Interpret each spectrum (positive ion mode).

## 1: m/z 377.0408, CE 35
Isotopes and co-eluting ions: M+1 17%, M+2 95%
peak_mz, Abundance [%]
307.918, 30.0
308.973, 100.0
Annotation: Likely inorganic or metal-containing ion. This scan alone may not settle the call. Estimated probability 0.78. Retention time: 497 s.

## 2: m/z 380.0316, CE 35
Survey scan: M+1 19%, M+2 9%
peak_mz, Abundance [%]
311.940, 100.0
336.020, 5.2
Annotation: Likely inorganic or metal-containing ion. This scan alone may not settle the call. Estimated probability 0.78. Retention time: 497 s.

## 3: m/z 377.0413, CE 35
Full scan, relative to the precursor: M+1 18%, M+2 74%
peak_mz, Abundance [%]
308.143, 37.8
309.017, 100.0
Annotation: Likely inorganic or metal-containing ion. This scan alone may not settle the call. Estimated probability 0.78. Retention time: 498 s.

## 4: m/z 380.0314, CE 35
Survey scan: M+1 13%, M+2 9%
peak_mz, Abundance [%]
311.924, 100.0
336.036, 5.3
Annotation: Likely inorganic or metal-containing ion. This scan alone may not settle the call. Estimated probability 0.78. Retention time: 499 s.

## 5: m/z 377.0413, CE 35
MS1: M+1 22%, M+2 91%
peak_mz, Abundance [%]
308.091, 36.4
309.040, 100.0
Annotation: Likely inorganic or metal-containing ion. This scan alone may not settle the call. Estimated probability 0.78. Retention time: 500 s.

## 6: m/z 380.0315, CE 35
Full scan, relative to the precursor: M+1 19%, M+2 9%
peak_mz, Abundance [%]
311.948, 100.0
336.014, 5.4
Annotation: Likely inorganic or metal-containing ion. This scan alone may not settle the call. Estimated probability 0.78. Retention time: 501 s.

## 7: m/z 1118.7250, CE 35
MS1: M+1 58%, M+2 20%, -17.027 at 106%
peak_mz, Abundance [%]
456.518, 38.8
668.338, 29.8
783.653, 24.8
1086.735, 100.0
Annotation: Tentative composition C60H96N9O11+. This ion alone may not settle the call. Retention time: 501 s.

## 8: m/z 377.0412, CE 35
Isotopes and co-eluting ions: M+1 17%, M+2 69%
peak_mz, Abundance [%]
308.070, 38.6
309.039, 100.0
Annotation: Likely inorganic or metal-containing ion. This scan alone may not settle the call. Estimated probability 0.78. Retention time: 502 s.

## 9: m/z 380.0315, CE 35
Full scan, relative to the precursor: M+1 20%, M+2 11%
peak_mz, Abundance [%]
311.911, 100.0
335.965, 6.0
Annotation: Likely inorganic or metal-containing ion. This scan alone may not settle the call. Estimated probability 0.78. Retention time: 503 s.

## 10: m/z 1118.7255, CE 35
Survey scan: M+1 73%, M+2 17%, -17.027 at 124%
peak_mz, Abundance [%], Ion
609.492, 30.7, 
681.178, 38.6, 
1091.714, 100.0, C59H95N8O11+
Annotation: Tentative composition C60H96N9O11+. This ion alone may not settle the call. Estimated probability 0.73. Retention time: 503 s.

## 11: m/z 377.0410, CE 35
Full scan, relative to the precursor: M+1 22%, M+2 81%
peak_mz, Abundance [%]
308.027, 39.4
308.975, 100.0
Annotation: Likely inorganic or metal-containing ion. This scan alone may not settle the call. Estimated probability 0.78. Retention time: 503 s.

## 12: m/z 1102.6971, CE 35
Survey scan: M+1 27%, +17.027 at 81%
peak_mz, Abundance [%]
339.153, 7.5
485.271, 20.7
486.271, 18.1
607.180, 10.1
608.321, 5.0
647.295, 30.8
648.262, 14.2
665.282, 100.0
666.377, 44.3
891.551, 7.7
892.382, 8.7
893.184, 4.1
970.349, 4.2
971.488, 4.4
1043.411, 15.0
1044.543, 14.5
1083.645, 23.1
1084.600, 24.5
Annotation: [M+H]+ of C60H92N8O11; a weak lead is Aureobasidin A, CCC(C)C1NC(=O)C2CCCN2C(=O)C(Cc2ccccc2)N(C)C(=O)C(Cc2ccccc2)NC(=O)C(C(C)C)N(C)C(=O)C(C(C)CC)OC(=O)C(C(C)(C)O)N(C)C(=O)C(CC(C)C)NC(=O)C(C(C)C)N(C)C1=O or something close to it. What was isolated is the M+1 isotope of that ion. Estimated probability 0.52. Retention time: 504 s.

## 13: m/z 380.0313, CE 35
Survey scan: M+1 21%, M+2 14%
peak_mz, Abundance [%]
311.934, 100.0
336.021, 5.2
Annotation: Likely inorganic or metal-containing ion. This scan alone may not settle the call. Estimated probability 0.78. Retention time: 505 s.

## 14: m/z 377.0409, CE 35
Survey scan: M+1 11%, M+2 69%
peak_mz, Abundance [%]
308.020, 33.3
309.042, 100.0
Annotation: Likely inorganic or metal-containing ion. This scan alone may not settle the call. Estimated probability 0.78. Retention time: 505 s.

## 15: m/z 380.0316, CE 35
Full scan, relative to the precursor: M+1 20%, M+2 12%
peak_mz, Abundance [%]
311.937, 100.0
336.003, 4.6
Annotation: Likely inorganic or metal-containing ion. This scan alone may not settle the call. Estimated probability 0.78. Retention time: 506 s.

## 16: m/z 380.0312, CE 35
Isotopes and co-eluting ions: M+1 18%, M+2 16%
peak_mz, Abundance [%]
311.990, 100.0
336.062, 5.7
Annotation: Likely inorganic or metal-containing ion. This scan alone may not settle the call. Estimated probability 0.78. Retention time: 508 s.

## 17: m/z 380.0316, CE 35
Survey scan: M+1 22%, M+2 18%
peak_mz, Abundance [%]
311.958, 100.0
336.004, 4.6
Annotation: Likely inorganic or metal-containing ion. This scan alone may not settle the call. Estimated probability 0.78. Retention time: 511 s.

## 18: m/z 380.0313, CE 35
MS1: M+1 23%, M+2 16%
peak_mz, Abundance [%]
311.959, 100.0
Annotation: Likely inorganic or metal-containing ion. This scan alone may not settle the call. Estimated probability 0.78. Retention time: 513 s.

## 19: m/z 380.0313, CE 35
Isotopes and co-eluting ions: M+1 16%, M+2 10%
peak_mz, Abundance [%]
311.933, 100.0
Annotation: Likely inorganic or metal-containing ion. This scan alone may not settle the call. Estimated probability 0.78. Retention time: 515 s.

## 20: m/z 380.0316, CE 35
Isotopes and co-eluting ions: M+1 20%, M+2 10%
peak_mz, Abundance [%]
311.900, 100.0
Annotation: Likely inorganic or metal-containing ion. This scan alone may not settle the call. Estimated probability 0.78. Retention time: 516 s.

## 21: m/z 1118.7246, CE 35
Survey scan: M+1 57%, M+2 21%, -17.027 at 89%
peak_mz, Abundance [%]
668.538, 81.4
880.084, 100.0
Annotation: Tentative composition C60H96N9O11+. This ion alone may not settle the call. Much of the strong signal is not assigned to this ion. Retention time: 517 s.

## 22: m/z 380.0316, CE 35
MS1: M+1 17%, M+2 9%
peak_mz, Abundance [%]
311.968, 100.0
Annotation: Likely inorganic or metal-containing ion. This scan alone may not settle the call. Estimated probability 0.78. Retention time: 518 s.

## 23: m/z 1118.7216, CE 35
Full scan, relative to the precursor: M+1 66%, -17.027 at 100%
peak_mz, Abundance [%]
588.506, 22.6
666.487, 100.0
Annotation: Tentative composition C60H96N9O11+. This ion alone may not settle the call. Estimated probability 0.64. Retention time: 519 s.

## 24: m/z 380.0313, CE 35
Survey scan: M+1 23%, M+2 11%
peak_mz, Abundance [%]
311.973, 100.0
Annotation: Likely inorganic or metal-containing ion. This scan alone may not settle the call. Estimated probability 0.78. Retention time: 520 s.

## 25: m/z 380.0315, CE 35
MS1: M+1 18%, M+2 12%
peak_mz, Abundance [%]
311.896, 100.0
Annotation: Likely inorganic or metal-containing ion. This scan alone may not settle the call. Estimated probability 0.78. Retention time: 522 s.

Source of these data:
Species named by the depositors: Brassica oleracea var. capitata
Mass spectrometer: LTQ-FT (Thermo Fisher Scientific)
Run details: organism: Brassica oleracea var. capitata; cultivar: Hatukoi; tissue: leaf
Study: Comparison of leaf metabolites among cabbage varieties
